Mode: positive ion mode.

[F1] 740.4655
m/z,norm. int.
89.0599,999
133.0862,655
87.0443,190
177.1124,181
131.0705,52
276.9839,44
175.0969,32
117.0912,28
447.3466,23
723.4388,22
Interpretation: [M+NH4]+ of C32H66O17, probably HO-PEG16-OH, OCCOCCOCCOCCOCCOCCOCCOCCOCCOCCOCCOCCOCCOCCOCCOCCO. (p = 0.83). Retention time: 5.0 min.
Annotated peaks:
- m/z 87.0443 C4H7O2+
- m/z 89.0599 C4H9O2+
- m/z 131.0705 C6H11O3+
- m/z 133.0862 C6H13O3+
- m/z 177.1124 C8H17O4+
- m/z 276.9839 C8H5O11+
Ranked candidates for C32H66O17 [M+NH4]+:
- HO-PEG16-OH, OCCOCCOCCOCCOCCOCCOCCOCCOCCOCCOCCOCCOCCOCCOCCOCCO: 83%
- other: 17%

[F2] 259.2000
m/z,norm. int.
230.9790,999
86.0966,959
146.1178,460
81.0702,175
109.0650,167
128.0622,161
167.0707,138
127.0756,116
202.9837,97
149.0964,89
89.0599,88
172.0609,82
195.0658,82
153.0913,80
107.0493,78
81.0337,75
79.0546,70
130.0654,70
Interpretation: By mass alone: 146.1178 C7H16NO2+, 127.0756 C7H11O2+, 89.0599 C4H9O2+, 86.0966 C5H12N+, 81.0702 C6H9+. Often a marker: 86.0966 (leucine or isoleucine immonium); isomers are possible. Retention time: 5.0 min.

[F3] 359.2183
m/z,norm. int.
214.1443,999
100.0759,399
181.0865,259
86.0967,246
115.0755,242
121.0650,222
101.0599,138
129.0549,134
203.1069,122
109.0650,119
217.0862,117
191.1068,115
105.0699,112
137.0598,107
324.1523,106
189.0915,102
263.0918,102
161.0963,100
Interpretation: C17H31N2O6+; most likely C17H30N2O6 as [M+H]+. No structure assigned. (p = 0.83). Retention time: 5.0 min.
Annotated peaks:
- m/z 86.0967 C5H12N+
- m/z 100.0759 C5H10NO+
- m/z 101.0599 C5H9O2+
- m/z 105.0699 C8H9+
- m/z 109.0650 C7H9O+
- m/z 115.0755 C6H11O2+
- m/z 121.0650 C8H9O+
- m/z 129.0549 C6H9O3+
- m/z 137.0598 C8H9O2+
- m/z 161.0963 C11H13O+
- m/z 181.0865 C10H13O3+
- m/z 189.0915 C12H13O2+
- m/z 191.1068 C12H15O2+
- m/z 214.1443 C11H20NO3+

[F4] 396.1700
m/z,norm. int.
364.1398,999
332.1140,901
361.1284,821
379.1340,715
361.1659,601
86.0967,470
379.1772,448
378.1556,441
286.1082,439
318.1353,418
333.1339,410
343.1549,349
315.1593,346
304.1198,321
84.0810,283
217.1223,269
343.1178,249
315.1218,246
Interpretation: Reads as calcium adduct ion (CaC18H30NO6+). (p = 0.70). Retention time: 5.0 min.

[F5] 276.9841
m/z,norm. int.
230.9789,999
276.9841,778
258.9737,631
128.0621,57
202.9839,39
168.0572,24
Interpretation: Reads as inorganic or metal-containing ion. (p = 0.80). Retention time: 5.0 min.

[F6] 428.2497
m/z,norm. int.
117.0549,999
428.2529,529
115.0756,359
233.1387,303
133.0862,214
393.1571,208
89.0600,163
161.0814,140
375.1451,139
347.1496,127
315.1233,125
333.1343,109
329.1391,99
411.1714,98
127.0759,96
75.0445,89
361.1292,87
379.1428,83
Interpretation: By mass alone: 133.0862 C6H13O3+, 127.0759 C7H11O2+, 117.0549 C5H9O3+, 115.0756 C6H11O2+, 89.0600 C4H9O2+, 75.0445 C3H7O2+. Often a marker: 133.0862 (polyethylene glycol unit), 89.0600 (polyethylene glycol unit); isomers are possible. Candidate ion formulas, none certain: C18H38NO10+ 0.42. Retention time: 5.0 min.

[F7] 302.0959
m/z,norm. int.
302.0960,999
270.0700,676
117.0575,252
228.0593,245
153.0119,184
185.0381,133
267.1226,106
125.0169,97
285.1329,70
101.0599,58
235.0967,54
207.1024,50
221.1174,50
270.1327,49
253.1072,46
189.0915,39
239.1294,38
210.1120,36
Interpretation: C15H16N3O2S+; most likely C15H15N3O2S as [M+H]+. No structure assigned. A better scan would help confirm this. (p = 0.87). Retention time: 5.1 min.
Annotated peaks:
- m/z 101.0599 C5H9O2+
- m/z 117.0575 C8H7N+•
- m/z 125.0169 C5H5N2S+
- m/z 153.0119 C6H5N2OS+
- m/z 185.0381 C7H9N2O2S+
- m/z 189.0915 C12H13O2+
- m/z 228.0593 C12H10N3S+ (loss of C3H6O2)
- m/z 270.0700 C14H12N3OS+ (loss of CH4O)
- m/z 302.0960 precursor

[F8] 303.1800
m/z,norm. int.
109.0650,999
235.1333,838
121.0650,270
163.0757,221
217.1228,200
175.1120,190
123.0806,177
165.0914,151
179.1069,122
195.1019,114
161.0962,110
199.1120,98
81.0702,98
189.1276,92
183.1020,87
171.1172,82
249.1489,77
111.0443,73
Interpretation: C15H27O6+; most likely C15H26O6 as [M+H]+. No structure assigned. (p = 0.85). Retention time: 5.1 min.
Annotated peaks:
- m/z 81.0702 C6H9+
- m/z 109.0650 C7H9O+
- m/z 111.0443 C6H7O2+
- m/z 121.0650 C8H9O+
- m/z 123.0806 C8H11O+
- m/z 161.0962 C11H13O+
- m/z 163.0757 C10H11O2+
- m/z 165.0914 C10H13O2+
- m/z 171.1172 C13H15+
- m/z 175.1120 C12H15O+
- m/z 183.1020 C10H15O3+
- m/z 189.1276 C13H17O+
- m/z 199.1120 C14H15O+
- m/z 217.1228 C14H17O2+ (loss of CH10O4)
- m/z 235.1333 C14H19O3+ (loss of CH8O3)
- m/z 249.1489 C15H21O3+ (loss of 3 H2O)

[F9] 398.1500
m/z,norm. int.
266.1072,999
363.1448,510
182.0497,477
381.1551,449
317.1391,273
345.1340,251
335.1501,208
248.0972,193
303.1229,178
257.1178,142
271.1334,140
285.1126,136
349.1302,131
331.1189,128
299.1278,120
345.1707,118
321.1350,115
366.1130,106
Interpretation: C16H24N5O5S+; most likely C16H23N5O5S as [M+H]+. No structure assigned. (p = 0.86). Retention time: 5.1 min.
Annotated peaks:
- m/z 182.0497 C6H8N5S+
- m/z 248.0972 C11H14N5S+
- m/z 266.1072 C11H16N5OS+
- m/z 285.1126 C15H15N3O3+•
- m/z 299.1278 C16H17N3O3+•
- m/z 303.1229 C15H17N3O4+•
- m/z 331.1189 C13H21N3O5S+•
Ranked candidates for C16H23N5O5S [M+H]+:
- 2-Methylthioribosyl-trans-zeatin, CSc1nc(NCC=C(C)CO)c2ncn(C3OC(CO)C(O)C3O)c2n1: 27%
- other: 73%

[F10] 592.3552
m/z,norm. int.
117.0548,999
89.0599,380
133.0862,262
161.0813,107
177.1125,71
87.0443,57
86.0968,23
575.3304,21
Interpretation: [M+NH4]+ of C25H50O14, probably COC(=O)COCCOCCOCCOCCOCCOCCOCCOCCOCCOCCOCCO. (p = 0.74). Retention time: 5.1 min.
Annotated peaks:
- m/z 87.0443 C4H7O2+
- m/z 89.0599 C4H9O2+
- m/z 117.0548 C5H9O3+
- m/z 133.0862 C6H13O3+
- m/z 161.0813 C7H13O4+
- m/z 177.1125 C8H17O4+
Ranked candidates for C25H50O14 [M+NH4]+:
- COC(=O)COCCOCCOCCOCCOCCOCCOCCOCCOCCOCCOCCO: 74%
- other: 26%

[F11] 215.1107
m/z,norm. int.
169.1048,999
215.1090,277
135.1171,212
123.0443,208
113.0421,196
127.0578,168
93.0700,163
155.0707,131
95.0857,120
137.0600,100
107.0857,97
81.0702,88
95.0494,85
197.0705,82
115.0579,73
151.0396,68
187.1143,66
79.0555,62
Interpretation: C11H19O2S+; most likely C11H18O2S as [M+H]+. No structure assigned. (p = 0.74). Retention time: 5.1 min.
Annotated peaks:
- m/z 81.0702 C6H9+
- m/z 93.0700 C7H9+
- m/z 95.0494 C6H7O+
- m/z 95.0857 C7H11+
- m/z 107.0857 C8H11+
- m/z 113.0421 C6H9S+
- m/z 115.0579 C6H11S+
- m/z 123.0443 C7H7O2+ (loss of C4H12S)
- m/z 127.0578 C7H11S+ (loss of C4H8O2)
- m/z 135.1171 C10H15+ (loss of CH4O2S)
- m/z 137.0600 C8H9O2+ (loss of C3H10S)
- m/z 169.1048 C10H17S+ (loss of CH2O2)
- m/z 215.1090 precursor

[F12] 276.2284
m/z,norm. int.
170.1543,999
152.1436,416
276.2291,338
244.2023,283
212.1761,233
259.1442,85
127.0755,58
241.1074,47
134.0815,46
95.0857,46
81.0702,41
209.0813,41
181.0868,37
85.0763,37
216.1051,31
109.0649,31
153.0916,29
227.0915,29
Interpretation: Tentative composition C13H30N3O3+. This ion alone may not settle the call. (p = 0.76). Retention time: 5.1 min.
Annotated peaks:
- m/z 81.0702 C6H9+
- m/z 95.0857 C7H11+
- m/z 127.0755 C7H11O2+
- m/z 134.0815 C5H12NO3+
- m/z 152.1436 C10H18N+
- m/z 170.1543 C10H20NO+
- m/z 212.1761 C11H22N3O+ (loss of C2H8O2)
- m/z 244.2023 C12H26N3O2+ (loss of CH4O)
- m/z 276.2291 precursor

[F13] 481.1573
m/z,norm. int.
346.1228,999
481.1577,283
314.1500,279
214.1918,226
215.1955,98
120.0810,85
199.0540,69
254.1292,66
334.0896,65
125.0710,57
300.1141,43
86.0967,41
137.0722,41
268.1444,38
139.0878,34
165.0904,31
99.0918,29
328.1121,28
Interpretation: By mass alone: 125.0710 C6H9N2O+, 120.0810 C8H10N+. Retention time: 5.2 min.

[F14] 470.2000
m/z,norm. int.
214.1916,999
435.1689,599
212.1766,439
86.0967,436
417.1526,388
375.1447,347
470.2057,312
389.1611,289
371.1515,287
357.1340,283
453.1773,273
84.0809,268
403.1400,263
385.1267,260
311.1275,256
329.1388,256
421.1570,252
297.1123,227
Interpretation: Tentative composition C20H33NNaO10+. This ion alone may not settle the call. (p = 0.81). Retention time: 5.2 min.
Annotated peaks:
- m/z 84.0809 C5H10N+
- m/z 86.0967 C5H12N+
- m/z 297.1123 C18H17O4+
- m/z 311.1275 C19H19O4+
- m/z 329.1388 C19H21O5+
- m/z 375.1447 C20H23O7+ (loss of H10NNaO3)
- m/z 470.2057 precursor

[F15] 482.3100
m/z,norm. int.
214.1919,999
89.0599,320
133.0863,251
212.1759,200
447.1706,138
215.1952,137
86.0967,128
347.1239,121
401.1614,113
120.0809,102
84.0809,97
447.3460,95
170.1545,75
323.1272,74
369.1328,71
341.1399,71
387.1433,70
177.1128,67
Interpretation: By mass alone: 170.1545 C10H20NO+, 133.0863 C6H13O3+, 120.0809 C8H10N+, 89.0599 C4H9O2+, 86.0967 C5H12N+, 84.0809 C5H10N+. Often a marker: 133.0863 (polyethylene glycol unit), 89.0599 (polyethylene glycol unit); isomers are possible. Retention time: 5.2 min.

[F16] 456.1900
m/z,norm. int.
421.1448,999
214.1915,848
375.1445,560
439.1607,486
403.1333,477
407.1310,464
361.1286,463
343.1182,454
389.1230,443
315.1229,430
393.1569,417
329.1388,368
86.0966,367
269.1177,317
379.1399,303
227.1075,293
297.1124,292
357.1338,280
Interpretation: By mass alone: 86.0966 C5H12N+. Often a marker: 86.0966 (leucine or isoleucine immonium); isomers are possible. Retention time: 5.2 min.

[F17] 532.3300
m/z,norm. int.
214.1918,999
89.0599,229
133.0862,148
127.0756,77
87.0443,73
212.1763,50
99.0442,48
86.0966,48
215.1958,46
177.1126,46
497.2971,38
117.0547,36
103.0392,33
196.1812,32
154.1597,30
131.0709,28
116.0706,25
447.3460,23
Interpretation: By mass alone: 133.0862 C6H13O3+, 127.0756 C7H11O2+, 89.0599 C4H9O2+, 87.0443 C4H7O2+. Often a marker: 89.0599 (polyethylene glycol unit); isomers are possible. Retention time: 5.2 min.

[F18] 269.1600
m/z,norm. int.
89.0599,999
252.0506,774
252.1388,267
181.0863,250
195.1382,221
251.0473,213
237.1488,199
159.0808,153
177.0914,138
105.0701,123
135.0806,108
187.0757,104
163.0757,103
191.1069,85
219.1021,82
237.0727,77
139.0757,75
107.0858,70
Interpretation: Tentative composition C11H25O7+. The call may need more than this one scan. Much of the strong signal is not assigned to this ion. Retention time: 5.2 min.

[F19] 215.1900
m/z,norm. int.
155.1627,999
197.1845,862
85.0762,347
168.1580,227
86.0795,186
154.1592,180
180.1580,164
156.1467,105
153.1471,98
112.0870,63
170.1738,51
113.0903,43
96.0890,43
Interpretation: By mass alone: 154.1592 C10H20N+. Retention time: 5.2 min.

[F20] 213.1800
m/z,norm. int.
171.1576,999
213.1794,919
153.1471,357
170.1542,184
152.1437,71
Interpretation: Ion formula C11H22N3O+; adduct and structure open. The selected precursor is its M+1 isotope peak. Retention time: 5.2 min.

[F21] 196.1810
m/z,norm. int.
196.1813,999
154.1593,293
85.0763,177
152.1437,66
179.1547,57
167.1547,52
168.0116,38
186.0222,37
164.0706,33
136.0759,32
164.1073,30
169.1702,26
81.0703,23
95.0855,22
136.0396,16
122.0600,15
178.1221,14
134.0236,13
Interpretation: Tentative composition C11H22N3+. (p = 0.89). Retention time: 5.2 min.
Annotated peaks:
- m/z 81.0703 C6H9+
- m/z 85.0763 C4H9N2+
- m/z 95.0855 C7H11+
- m/z 152.1437 C10H18N+ (loss of CH4N2)
- m/z 154.1593 C10H20N+ (loss of CH2N2)
- m/z 167.1547 C10H19N2+ (loss of CH3N)
- m/z 169.1702 C10H21N2+ (loss of HCN)
- m/z 179.1547 C11H19N2+ (loss of NH3)
- m/z 196.1813 precursor

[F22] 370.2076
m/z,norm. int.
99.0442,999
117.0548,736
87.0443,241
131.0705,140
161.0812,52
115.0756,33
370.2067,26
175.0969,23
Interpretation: [M+NH4]+ of C15H28O9; a weak lead is COC(=O)CCOCCOCCOCCOCCOCCC(=O)O or something close to it. (p = 0.51). Retention time: 5.2 min.
Annotated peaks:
- m/z 87.0443 C4H7O2+
- m/z 99.0442 C5H7O2+
- m/z 117.0548 C5H9O3+
- m/z 131.0705 C6H11O3+
- m/z 161.0812 C7H13O4+
- m/z 370.2067 precursor
Ranked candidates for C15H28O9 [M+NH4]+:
- COC(=O)CCOCCOCCOCCOCCOCCC(=O)O: 36%
- COC(=O)CCOCCOCCOCCOCCOCC(=O)OC: 16%
- other: 48%

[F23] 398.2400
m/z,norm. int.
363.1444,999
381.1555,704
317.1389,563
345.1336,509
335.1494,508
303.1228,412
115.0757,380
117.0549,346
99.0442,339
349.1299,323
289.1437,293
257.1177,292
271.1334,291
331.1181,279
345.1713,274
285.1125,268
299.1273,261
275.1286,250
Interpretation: By mass alone: 117.0549 C5H9O3+, 115.0757 C6H11O2+, 99.0442 C5H7O2+. Retention time: 5.2 min.

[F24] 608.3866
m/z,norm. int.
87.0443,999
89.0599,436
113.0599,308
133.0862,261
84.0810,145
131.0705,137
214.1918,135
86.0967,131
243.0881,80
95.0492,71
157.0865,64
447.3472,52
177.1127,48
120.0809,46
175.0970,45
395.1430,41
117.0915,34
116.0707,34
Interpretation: [M+NH4]+ of C26H54O14, probably HO-PEG13-OH, OCCOCCOCCOCCOCCOCCOCCOCCOCCOCCOCCOCCOCCO. (p = 0.77). Retention time: 5.2 min.
Annotated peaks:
- m/z 87.0443 C4H7O2+
- m/z 89.0599 C4H9O2+
- m/z 95.0492 C6H7O+
- m/z 113.0599 C6H9O2+
- m/z 131.0705 C6H11O3+
- m/z 133.0862 C6H13O3+
- m/z 157.0865 C8H13O3+
- m/z 175.0970 C8H15O4+
- m/z 177.1127 C8H17O4+
Ranked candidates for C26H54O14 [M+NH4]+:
- HO-PEG13-OH, OCCOCCOCCOCCOCCOCCOCCOCCOCCOCCOCCOCCOCCO: 77%
- other: 23%

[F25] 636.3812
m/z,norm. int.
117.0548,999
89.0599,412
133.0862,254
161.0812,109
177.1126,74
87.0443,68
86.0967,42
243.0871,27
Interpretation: [M+NH4]+ of C27H54O15, probably COC(=O)COCCOCCOCCOCCOCCOCCOCCOCCOCCOCCOCCOCCO. (p = 0.73). Retention time: 5.3 min.
Annotated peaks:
- m/z 87.0443 C4H7O2+
- m/z 89.0599 C4H9O2+
- m/z 117.0548 C5H9O3+
- m/z 133.0862 C6H13O3+
- m/z 161.0812 C7H13O4+
- m/z 177.1126 C8H17O4+
Ranked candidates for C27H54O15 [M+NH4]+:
- COC(=O)COCCOCCOCCOCCOCCOCCOCCOCCOCCOCCOCCOCCO: 73%
- O=C(O)CCOCCOCCOCCOCCOCCOCCOCCOCCOCCOCCOCCOCCO: 6%
- other: 21%

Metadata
Source given for the study: environmental samples
MS platform: Q Exactive
Extract: solid-phase extraction (PPL)
Material: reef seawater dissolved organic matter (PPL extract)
Setting: coral reef, Moorea
Study: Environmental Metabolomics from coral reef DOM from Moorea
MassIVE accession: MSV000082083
